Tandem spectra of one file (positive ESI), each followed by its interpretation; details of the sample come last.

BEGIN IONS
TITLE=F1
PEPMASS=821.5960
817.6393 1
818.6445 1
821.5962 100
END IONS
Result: Ion formula probably C42H86NaO13+. This ion alone may not settle the call. Retention time: 359 s.

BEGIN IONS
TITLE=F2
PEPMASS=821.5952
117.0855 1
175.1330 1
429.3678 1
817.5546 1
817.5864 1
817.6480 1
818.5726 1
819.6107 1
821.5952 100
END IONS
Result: Ion formula probably C42H86NaO13+. This ion alone may not settle the call. Retention time: 360 s.

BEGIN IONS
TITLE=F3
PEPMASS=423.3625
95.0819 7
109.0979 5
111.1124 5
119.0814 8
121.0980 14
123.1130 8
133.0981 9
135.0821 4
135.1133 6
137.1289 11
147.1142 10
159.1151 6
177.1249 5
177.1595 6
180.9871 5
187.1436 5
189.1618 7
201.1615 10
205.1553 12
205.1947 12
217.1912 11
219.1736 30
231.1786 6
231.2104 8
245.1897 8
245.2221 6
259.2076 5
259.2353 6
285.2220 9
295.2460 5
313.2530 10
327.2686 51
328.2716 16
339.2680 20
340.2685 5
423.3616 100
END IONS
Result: Ion C30H47O+, likely [M+H]+ of C30H46O; structure open. Retention time: 360 s.
Peak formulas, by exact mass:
- m/z 147.1142 C11H15+
- m/z 159.1151 C12H15+
- m/z 177.1249 C12H17O+
- m/z 189.1618 C14H21+
- m/z 201.1615 C15H21+
- m/z 205.1553 C14H21O+
- m/z 205.1947 C15H25+
- m/z 219.1736 C15H23O+
- m/z 231.2104 C17H27+
- m/z 245.1897 C17H25O+
- m/z 245.2221 C18H29+
- m/z 285.2220 C20H29O+
- m/z 313.2530 C22H33O+
- m/z 327.2686 C23H35O+ (loss of C7H12)
- m/z 339.2680 C24H35O+ (loss of C6H12)
- m/z 423.3616 C30H47O+ (precursor)

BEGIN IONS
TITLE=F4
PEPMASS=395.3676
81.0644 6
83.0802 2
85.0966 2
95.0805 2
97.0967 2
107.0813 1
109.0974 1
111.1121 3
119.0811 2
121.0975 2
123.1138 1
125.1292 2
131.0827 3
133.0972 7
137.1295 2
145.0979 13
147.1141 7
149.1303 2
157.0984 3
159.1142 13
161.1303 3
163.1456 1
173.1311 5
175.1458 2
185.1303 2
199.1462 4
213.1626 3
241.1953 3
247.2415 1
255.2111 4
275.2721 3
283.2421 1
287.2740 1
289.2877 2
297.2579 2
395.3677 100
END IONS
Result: Ion formula probably C29H47+. Class: Steroids and steroid derivatives. Retention time: 360 s.
Peak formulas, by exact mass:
- m/z 147.1141 C11H15+
- m/z 149.1303 C11H17+
- m/z 159.1142 C12H15+
- m/z 161.1303 C12H17+
- m/z 163.1456 C12H19+
- m/z 173.1311 C13H17+
- m/z 175.1458 C13H19+
- m/z 185.1303 C14H17+
- m/z 199.1462 C15H19+
- m/z 213.1626 C16H21+
- m/z 241.1953 C18H25+
- m/z 247.2415 C18H31+
- m/z 255.2111 C19H27+
- m/z 275.2721 C20H35+
- m/z 283.2421 C21H31+
- m/z 287.2740 C21H35+
- m/z 289.2877 C21H37+
- m/z 297.2579 C22H33+ (loss of C7H14)
- m/z 395.3677 C29H47+ (precursor)
Possible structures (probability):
- Ikshusterol, CCC(CCC(C)C1CCC2C3C(O)C=C4CC(O)CCC4(C)C3CCC12C)C(C)C as [M+H-2H2O]+ 0.19
- Stigmast-4-ene-3,6-diol, CCC(CCC(C)C1CCC2C3CC(O)C4=CC(O)CCC4(C)C3CCC12C)C(C)C as [M+H-2H2O]+ 0.04
- CCC(CCC(C)C1CCC2C3C=CC4=CC=CCC4(C)C3CCC12C)C(C)C as [M+H]+ 0.04
- not listed 0.73

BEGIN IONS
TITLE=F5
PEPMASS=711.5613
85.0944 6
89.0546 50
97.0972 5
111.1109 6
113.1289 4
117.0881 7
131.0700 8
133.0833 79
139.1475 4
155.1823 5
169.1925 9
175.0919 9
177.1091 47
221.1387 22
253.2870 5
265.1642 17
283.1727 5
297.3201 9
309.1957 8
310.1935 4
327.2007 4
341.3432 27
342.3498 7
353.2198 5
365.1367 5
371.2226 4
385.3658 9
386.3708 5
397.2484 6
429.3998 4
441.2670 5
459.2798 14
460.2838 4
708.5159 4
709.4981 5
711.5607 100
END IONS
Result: Ion C38H79O11+, likely [M+H]+ of C38H78O11; structure open. Class: Organooxygen compounds. Retention time: 361 s.
Peak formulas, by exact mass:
- m/z 131.0700 C6H11O3+
- m/z 139.1475 C10H19+
- m/z 169.1925 C12H25+
- m/z 253.2870 C18H37+
- m/z 265.1642 C12H25O6+
- m/z 283.1727 C12H27O7+
- m/z 327.2007 C14H31O8+
- m/z 385.3658 C24H49O3+
- m/z 441.2670 C20H41O10+
- m/z 459.2798 C20H43O11+
- m/z 711.5607 C38H79O11+ (precursor)
Possible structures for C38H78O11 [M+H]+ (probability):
- CCCCCCCCCCCCCCCCCCOCCOCCOCCOCCOCCOCCOCCOCCOCCOCCO 0.44
- not listed 0.56

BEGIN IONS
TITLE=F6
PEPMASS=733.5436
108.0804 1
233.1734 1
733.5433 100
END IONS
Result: Ion formula probably C38H78NaO11+. This ion alone may not settle the call. Retention time: 361 s.

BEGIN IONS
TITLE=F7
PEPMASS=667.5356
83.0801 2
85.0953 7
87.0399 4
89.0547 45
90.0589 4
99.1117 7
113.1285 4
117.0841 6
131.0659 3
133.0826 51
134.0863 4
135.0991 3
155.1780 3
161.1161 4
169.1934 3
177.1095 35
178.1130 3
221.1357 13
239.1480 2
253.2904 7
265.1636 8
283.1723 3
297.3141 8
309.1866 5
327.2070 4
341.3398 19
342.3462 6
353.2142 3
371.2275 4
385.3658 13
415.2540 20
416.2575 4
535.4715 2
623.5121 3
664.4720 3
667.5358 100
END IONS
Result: Ion formula probably C36H75O10+. Retention time: 362 s.
Peak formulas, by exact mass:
- m/z 135.0991 C6H15O3+
- m/z 155.1780 C11H23+
- m/z 161.1161 C8H17O3+
- m/z 169.1934 C12H25+
- m/z 239.1480 C10H23O6+
- m/z 265.1636 C12H25O6+
- m/z 283.1723 C12H27O7+
- m/z 297.3141 C20H41O+
- m/z 309.1866 C14H29O7+
- m/z 341.3398 C22H45O2+
- m/z 353.2142 C16H33O8+
- m/z 371.2275 C16H35O9+
- m/z 385.3658 C24H49O3+
- m/z 415.2540 C18H39O10+
- m/z 535.4715 C34H63O4+
- m/z 667.5358 C36H75O10+ (precursor)

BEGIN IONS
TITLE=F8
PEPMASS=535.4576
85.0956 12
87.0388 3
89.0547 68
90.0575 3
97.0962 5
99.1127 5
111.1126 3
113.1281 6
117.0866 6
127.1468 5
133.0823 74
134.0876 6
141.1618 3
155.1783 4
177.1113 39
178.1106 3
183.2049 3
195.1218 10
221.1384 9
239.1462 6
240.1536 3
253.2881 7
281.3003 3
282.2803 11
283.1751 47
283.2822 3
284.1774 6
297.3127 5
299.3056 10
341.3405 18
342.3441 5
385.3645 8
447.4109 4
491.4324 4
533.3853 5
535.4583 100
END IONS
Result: Ion C30H63O7+, likely [M+H]+ of C30H62O7; structure open. Retention time: 364 s.

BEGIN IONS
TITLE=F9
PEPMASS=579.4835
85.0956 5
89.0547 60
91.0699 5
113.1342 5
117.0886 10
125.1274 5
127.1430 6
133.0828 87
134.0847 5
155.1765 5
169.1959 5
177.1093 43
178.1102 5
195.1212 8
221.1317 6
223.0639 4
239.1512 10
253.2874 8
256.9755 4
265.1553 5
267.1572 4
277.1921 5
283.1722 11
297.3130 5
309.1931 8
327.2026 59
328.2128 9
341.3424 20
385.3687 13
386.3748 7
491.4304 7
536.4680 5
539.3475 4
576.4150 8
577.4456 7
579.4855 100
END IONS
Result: Composition C32H67O8+; not identified further. Retention time: 364 s.

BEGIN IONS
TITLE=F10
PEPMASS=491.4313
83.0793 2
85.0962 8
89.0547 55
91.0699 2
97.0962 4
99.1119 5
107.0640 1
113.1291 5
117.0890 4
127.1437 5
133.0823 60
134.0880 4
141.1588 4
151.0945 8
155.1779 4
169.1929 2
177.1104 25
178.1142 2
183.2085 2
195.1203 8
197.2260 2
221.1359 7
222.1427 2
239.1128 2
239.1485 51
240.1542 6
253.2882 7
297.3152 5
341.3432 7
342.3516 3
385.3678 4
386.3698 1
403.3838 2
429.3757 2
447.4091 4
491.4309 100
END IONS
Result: Ion C28H59O6+, likely [M+H]+ of C28H58O6; structure open. Retention time: 365 s.

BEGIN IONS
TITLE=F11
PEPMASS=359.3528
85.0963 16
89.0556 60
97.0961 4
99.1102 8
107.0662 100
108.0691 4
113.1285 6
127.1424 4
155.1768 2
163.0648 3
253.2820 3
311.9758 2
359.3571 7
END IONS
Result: Composition C22H47O3+; not identified further. This scan alone may not settle the call. Much of the strong signal is not assigned to this ion. Retention time: 367 s.

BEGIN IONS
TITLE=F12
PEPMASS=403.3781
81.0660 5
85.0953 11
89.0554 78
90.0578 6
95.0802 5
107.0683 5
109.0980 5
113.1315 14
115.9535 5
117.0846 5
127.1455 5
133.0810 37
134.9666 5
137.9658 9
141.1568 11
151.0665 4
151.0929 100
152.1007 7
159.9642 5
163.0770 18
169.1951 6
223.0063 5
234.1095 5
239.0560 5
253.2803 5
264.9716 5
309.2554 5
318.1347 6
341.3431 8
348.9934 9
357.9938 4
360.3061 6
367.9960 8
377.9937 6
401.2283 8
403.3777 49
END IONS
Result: Ion C24H51O4+, likely [M+H]+ of C24H50O4; structure open. Much of the strong signal is not assigned to this ion. Retention time: 368 s.

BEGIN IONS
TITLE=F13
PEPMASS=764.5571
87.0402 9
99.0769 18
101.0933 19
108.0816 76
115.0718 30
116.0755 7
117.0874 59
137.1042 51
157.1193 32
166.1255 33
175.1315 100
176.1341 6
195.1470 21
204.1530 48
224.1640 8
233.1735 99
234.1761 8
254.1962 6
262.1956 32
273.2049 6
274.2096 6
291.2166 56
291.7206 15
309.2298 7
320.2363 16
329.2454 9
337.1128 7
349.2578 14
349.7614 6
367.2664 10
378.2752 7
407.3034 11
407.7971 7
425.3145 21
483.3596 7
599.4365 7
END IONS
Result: Likely the lipid HexCer 36:2;O3 (C42H79NO9, [M+Na]+). This ion alone may not settle the call. Retention time: 373 s.
Peak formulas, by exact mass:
- m/z 108.0816 C7H10N+
- m/z 175.1315 C9H19O3+
- m/z 224.1640 C13H22NO2+
- m/z 233.1735 C12H25O4+
- m/z 273.2049 C15H29O4+
- m/z 274.2096 C16H29NNaO+
- m/z 291.2166 C15H31O5+
- m/z 320.2363 C23H30N+
- m/z 349.2578 C18H37O6+
- m/z 367.2664 C18H39O7+

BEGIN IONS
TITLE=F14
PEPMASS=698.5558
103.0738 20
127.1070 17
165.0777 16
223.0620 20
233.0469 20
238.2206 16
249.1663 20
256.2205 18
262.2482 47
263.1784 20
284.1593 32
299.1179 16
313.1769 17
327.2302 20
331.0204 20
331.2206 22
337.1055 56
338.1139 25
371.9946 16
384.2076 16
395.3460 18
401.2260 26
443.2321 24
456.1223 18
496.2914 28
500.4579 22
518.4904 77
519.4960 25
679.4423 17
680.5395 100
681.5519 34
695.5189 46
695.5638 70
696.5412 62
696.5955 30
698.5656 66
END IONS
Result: Likely the lipid HexCer 34:2;O2 (C40H75NO8, [M+H]+). Retention time: 374 s.

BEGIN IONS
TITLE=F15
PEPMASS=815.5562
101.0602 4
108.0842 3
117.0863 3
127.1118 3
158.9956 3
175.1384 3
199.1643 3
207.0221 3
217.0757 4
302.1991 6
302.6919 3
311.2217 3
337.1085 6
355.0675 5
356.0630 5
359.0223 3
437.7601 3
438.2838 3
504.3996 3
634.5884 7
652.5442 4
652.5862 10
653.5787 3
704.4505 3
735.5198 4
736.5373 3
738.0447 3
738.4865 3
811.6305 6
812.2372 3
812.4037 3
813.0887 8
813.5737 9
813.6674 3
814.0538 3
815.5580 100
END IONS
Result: Ion formula probably C46H81NaO8P+. This ion alone may not settle the call. Retention time: 379 s.

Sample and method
Source: Homo sapiens
Acquired on: maXis
Clinical group: healthy
Material: skin
Title: DrugMetabolism
